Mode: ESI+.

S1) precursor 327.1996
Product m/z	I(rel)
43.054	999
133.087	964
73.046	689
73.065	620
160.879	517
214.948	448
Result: Tentatively heptaethylene glycol, OCCOCCOCCOCCOCCOCCOCCO (C14H30O8, [M+H]+). The spectrum may be mixed. Retention 1495 s. CE 20.

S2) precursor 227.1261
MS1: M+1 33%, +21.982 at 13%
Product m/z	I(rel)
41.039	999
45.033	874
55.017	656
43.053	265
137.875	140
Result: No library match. No confident formula. Fragments with one fitting formula: 55.017 C3H3O+, 45.033 C2H5O+, 41.039 C3H5+. Retention 1496 s. CE 20.

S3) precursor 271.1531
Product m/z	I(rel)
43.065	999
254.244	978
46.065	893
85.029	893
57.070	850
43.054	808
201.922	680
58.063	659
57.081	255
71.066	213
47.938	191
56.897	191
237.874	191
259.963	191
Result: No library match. No confident formula. Fragments with one fitting formula: 57.070 C4H9+, 46.065 C2H8N+, 43.054 C3H7+. Retention 1496 s. CE 20.

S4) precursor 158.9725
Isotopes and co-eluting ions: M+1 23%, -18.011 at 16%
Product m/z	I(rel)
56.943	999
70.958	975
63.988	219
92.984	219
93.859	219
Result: Likely inorganic or metal-containing ion. (p = 0.65). Retention 1498 s. CE 20.

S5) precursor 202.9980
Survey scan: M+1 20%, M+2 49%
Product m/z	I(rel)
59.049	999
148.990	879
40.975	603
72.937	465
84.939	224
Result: Likely inorganic or metal-containing ion. A better scan would help confirm this. (p = 0.78). Retention 1499 s. CE 20.

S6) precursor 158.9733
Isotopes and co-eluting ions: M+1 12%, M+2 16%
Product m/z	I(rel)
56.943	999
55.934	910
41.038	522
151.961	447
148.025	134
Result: Likely inorganic or metal-containing ion. (p = 0.65). Retention 1497 s. CE 20.

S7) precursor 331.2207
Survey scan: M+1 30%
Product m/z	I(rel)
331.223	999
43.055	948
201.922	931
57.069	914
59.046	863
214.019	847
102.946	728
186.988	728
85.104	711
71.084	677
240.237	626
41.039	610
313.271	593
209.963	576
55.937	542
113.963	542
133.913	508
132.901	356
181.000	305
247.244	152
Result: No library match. No confident formula. Fragments with one fitting formula: 43.055 C3H7+, 41.039 C3H5+. Retention 1498 s. CE 20.

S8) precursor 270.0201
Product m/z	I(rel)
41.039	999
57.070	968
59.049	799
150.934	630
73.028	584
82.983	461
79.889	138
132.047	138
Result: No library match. Tentative formulas, best first: C6H12N3O5S2+ (score 0.10, explains 69%). Fragments with one fitting formula: 59.049 C3H7O+, 57.070 C4H9+, 41.039 C3H5+. Retention 1498 s. CE 20.

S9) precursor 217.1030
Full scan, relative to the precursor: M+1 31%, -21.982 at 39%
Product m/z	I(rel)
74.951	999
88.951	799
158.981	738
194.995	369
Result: Likely inorganic or metal-containing ion. A better scan would help confirm this. (p = 0.78). Retention 1496 s. CE 20.

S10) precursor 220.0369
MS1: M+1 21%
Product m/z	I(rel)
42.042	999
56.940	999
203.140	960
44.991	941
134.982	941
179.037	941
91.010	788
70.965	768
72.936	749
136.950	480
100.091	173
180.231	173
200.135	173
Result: Likely inorganic or metal-containing ion. A better scan would help confirm this. (p = 0.77). Retention 1499 s. CE 20.

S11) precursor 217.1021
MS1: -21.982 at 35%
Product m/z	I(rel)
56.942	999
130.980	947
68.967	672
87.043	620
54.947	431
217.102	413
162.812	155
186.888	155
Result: Likely inorganic or metal-containing ion. A better scan would help confirm this. (p = 0.72). Retention 1496 s. CE 20.

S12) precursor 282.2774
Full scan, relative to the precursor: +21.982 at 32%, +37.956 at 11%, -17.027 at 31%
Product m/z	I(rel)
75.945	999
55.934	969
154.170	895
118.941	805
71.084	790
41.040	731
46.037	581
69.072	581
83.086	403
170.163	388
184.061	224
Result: Tentative composition C18H36NO+. Some main peaks are unassigned, so the spectrum may be mixed. Retention 1496 s. CE 20.

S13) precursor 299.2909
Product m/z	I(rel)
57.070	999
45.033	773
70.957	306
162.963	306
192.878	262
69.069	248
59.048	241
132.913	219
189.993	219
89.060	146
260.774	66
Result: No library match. No confident formula. Fragments with one fitting formula: 89.060 C4H9O2+, 59.048 C3H7O+, 57.070 C4H9+. Retention 1495 s. CE 20.

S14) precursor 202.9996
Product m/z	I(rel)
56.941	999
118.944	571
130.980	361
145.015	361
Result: Likely inorganic or metal-containing ion. (p = 0.65). Retention 1497 s. CE 20.

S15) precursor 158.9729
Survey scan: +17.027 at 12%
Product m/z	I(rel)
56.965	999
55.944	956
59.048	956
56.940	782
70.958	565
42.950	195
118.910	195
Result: Likely inorganic or metal-containing ion. A better scan would help confirm this. (p = 0.69). Retention 1496 s. CE 20.

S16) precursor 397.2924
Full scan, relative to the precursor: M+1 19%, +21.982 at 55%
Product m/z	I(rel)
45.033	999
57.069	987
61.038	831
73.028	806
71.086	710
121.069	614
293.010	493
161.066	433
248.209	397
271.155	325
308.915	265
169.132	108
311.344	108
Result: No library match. No confident formula. Fragments with one fitting formula: 73.028 C3H5O2+, 45.033 C2H5O+. Retention 1495 s. CE 20.

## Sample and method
Organism: Homo sapiens
Acquired on: Bruker TIMS tof MS
Preparation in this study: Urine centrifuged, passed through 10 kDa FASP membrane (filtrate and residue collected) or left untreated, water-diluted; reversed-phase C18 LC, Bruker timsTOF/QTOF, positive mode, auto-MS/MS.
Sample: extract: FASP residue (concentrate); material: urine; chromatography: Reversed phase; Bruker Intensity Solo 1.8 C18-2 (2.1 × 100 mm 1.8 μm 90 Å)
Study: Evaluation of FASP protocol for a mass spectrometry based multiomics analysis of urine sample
